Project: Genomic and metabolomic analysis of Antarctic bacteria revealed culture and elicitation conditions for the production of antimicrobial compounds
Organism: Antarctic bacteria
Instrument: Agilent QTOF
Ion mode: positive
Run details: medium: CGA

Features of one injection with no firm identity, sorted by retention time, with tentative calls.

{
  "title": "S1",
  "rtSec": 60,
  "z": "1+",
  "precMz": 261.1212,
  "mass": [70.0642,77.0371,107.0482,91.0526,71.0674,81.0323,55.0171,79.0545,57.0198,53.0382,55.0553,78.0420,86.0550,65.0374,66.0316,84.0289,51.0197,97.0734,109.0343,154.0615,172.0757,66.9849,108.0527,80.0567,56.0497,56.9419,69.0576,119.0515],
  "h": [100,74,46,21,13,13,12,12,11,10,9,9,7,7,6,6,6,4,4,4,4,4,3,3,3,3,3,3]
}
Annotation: Likely cyclo(tyrosyl-prolyl), O=C1NC(Cc2ccc(O)cc2)C(=O)N2CCCC12 or a close isomer (C14H16N2O3, [M+H]+).
Annotated peaks: m/z 53.0382 C4H5+; m/z 55.0171 C3H3O+; m/z 55.0553 C4H7+; m/z 65.0374 C5H5+; m/z 70.0642 C4H8N+; m/z 77.0371 C6H5+; m/z 79.0545 C6H7+; m/z 81.0323 C5H5O+; m/z 91.0526 C7H7+; m/z 107.0482 C7H7O+
Candidates for C14H16N2O3 [M+H]+, with the chance of each: 0.90 cyclo(tyrosyl-prolyl), O=C1NC(Cc2ccc(O)cc2)C(=O)N2CCCC12; 0.10 other

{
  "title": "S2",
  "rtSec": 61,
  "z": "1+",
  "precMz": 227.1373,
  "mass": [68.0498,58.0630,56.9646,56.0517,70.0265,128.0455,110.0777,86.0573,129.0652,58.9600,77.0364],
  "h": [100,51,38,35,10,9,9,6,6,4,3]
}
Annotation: C11H19N2O3+; most likely C11H18N2O3 as [M+H]+. No structure assigned. Some main peaks are unassigned, so the spectrum may be mixed.

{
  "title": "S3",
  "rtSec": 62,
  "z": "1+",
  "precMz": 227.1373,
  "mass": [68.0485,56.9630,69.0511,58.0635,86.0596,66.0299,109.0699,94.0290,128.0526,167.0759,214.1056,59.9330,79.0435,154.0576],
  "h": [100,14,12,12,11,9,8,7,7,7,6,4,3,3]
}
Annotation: C11H19N2O3+; most likely C11H18N2O3 as [M+H]+. No structure assigned. This scan alone may not settle the call.
Annotated peaks: m/z 58.0635 C3H8N+; m/z 68.0485 C4H6N+; m/z 86.0596 C4H8NO+; m/z 94.0290 C5H4NO+
Candidates for C11H18N2O3 [M+H]+, with the chance of each: 0.09 CC(C)CC1NC(=O)C2C(O)CCN2C1=O; 0.08 cyclo(L-Leu-L-4-Hyp), CC(C)CC1NC(=O)C2CC(O)CN2C1=O; 0.06 CCC(C)C1NC(=O)C2C(O)CCN2C1=O; 0.03 CCC(C)C1NC(=O)C2CC(O)CN2C1=O; 0.74 other

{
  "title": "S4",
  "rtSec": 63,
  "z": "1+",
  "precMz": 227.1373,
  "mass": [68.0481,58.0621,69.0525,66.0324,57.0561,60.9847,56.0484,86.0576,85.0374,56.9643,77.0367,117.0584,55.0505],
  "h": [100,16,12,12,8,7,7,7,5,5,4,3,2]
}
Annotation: C11H19N2O3+; most likely C11H18N2O3 as [M+H]+. No structure assigned.
Annotated peaks: m/z 56.0484 C3H6N+; m/z 66.0324 C4H4N+; m/z 68.0481 C4H6N+

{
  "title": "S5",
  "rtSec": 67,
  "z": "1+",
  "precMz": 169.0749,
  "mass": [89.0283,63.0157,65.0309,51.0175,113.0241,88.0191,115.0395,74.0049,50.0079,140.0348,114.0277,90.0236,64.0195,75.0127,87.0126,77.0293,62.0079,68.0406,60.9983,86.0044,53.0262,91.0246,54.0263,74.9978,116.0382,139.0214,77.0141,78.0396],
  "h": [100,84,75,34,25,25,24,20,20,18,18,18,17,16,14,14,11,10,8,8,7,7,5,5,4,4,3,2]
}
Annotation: Ion formula C11H9N2+; adduct and structure open. This scan alone may not settle the call. Some main peaks are unassigned, so the spectrum may be mixed.

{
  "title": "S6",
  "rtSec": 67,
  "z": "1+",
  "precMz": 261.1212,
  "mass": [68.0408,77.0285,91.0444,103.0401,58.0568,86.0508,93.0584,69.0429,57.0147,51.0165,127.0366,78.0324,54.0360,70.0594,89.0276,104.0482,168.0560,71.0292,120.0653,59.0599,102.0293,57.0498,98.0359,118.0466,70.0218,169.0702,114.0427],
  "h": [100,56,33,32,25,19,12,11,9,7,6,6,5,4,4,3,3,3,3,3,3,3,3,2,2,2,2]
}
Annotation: Tentative composition C14H17N2O3+. This scan alone may not settle the call. Some main peaks are unassigned, so the spectrum may be mixed.

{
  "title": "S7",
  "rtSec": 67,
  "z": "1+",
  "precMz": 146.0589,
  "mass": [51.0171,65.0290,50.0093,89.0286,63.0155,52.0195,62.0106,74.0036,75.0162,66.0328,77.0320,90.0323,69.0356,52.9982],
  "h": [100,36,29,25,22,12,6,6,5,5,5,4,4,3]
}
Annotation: Ion formula C9H8NO+; adduct and structure open. Some main peaks are unassigned, so the spectrum may be mixed.

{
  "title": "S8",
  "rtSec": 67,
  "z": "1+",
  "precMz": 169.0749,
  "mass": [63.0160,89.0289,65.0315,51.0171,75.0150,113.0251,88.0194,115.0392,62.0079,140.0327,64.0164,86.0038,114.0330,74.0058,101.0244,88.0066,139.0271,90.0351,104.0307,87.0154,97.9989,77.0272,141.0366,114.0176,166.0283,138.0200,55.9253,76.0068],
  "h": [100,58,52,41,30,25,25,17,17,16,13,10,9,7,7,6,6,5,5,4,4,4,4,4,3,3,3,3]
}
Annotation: Ion formula C11H9N2+; adduct and structure open. This scan alone may not settle the call. Some main peaks are unassigned, so the spectrum may be mixed.

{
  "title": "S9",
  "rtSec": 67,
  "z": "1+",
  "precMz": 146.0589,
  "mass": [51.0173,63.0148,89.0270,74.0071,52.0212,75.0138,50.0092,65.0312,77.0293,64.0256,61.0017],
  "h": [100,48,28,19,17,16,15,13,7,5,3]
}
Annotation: Ion formula C9H8NO+; adduct and structure open. Some main peaks are unassigned, so the spectrum may be mixed.

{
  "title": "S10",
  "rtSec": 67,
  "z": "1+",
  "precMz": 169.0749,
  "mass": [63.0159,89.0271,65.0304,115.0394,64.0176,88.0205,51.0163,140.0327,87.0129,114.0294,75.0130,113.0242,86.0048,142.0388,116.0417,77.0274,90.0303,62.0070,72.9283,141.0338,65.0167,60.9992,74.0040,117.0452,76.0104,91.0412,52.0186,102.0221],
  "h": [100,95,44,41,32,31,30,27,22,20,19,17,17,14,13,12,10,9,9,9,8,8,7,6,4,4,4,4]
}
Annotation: Ion formula C11H9N2+; adduct and structure open. This scan alone may not settle the call. Some main peaks are unassigned, so the spectrum may be mixed.

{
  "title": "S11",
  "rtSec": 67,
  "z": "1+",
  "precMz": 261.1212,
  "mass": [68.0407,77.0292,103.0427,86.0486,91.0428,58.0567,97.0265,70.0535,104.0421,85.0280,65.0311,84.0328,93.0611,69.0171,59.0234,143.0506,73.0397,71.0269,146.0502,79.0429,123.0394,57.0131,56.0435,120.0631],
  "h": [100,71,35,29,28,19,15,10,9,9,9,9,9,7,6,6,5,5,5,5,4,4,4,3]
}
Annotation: Ion formula C14H17N2O3+; adduct and structure open. This scan alone may not settle the call. Some main peaks are unassigned, so the spectrum may be mixed.

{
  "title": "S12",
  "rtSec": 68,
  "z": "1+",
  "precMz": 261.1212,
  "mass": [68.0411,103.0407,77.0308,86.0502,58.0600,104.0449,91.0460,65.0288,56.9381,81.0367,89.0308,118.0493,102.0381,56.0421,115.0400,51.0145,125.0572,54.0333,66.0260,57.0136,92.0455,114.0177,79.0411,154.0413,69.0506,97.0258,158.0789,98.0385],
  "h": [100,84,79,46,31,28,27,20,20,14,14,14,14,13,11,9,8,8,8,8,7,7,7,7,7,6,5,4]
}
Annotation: Tentative composition C14H17N2O3+. This scan alone may not settle the call. Some main peaks are unassigned, so the spectrum may be mixed.

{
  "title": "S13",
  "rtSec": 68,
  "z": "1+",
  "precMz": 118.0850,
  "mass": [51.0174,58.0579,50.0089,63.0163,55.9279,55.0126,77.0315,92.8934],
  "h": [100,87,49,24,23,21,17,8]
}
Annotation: Ion formula C5H12NO2+; adduct and structure open. This scan alone may not settle the call. Some main peaks are unassigned, so the spectrum may be mixed.

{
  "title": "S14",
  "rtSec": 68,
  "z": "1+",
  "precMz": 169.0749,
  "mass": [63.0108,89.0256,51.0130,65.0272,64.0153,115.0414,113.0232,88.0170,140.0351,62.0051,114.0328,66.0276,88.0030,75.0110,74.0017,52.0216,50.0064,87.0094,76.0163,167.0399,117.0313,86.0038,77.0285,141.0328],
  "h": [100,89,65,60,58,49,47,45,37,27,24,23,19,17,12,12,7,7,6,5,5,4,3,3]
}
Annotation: C11H9N2+; most likely C11H8N2 as [M+H]+. No structure assigned. This scan alone may not settle the call.
Candidates for C11H8N2 [M+H]+, with the chance of each: 0.48 Norharman, c1ccc2c(c1)[nH]c1cnccc12; 0.04 C1=Cc2c[nH]c3cccc(c23)C=N1; 0.48 other

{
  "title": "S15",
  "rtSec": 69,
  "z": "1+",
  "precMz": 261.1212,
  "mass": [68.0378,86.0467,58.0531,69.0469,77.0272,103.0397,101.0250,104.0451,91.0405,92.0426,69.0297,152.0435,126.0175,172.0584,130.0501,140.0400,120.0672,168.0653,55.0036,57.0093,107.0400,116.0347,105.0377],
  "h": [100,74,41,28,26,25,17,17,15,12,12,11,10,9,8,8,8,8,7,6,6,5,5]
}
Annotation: Ion formula C14H17N2O3+; adduct and structure open. This scan alone may not settle the call.
Annotated peaks: m/z 103.0397 C4H7O3+; m/z 116.0347 C4H6NO3+; m/z 126.0175 C5H4NO3+; m/z 130.0501 C5H8NO3+; m/z 168.0653 C8H10NO3+

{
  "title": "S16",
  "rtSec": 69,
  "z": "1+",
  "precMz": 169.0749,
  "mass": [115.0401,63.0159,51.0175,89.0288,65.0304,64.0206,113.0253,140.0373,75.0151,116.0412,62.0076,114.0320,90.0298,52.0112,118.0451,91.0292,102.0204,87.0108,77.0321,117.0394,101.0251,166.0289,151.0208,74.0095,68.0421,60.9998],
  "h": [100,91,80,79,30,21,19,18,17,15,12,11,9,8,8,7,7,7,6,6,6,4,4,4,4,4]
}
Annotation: Ion formula C11H9N2+; adduct and structure open. This scan alone may not settle the call. Some main peaks are unassigned, so the spectrum may be mixed.

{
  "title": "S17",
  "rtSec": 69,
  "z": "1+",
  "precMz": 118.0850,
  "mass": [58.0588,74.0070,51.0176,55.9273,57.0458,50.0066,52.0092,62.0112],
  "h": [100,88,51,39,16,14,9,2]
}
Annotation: Ion formula C5H12NO2+; adduct and structure open. This scan alone may not settle the call. Some main peaks are unassigned, so the spectrum may be mixed.

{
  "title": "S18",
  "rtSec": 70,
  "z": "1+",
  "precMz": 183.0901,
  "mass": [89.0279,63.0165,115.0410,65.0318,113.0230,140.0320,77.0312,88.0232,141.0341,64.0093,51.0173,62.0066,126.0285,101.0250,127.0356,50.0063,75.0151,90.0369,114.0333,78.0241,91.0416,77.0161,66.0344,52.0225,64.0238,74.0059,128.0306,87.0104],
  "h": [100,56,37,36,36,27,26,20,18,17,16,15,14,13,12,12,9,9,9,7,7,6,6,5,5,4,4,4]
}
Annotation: Tentative composition C12H11N2+. This scan alone may not settle the call. Some main peaks are unassigned, so the spectrum may be mixed.

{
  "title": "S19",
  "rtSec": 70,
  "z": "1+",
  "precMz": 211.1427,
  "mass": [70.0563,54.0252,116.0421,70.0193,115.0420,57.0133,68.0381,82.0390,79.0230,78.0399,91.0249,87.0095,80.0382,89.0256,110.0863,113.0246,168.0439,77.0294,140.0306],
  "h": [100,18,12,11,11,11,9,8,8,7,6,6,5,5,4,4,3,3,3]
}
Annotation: Tentative composition C11H19N2O2+. This scan alone may not settle the call. Some main peaks are unassigned, so the spectrum may be mixed.
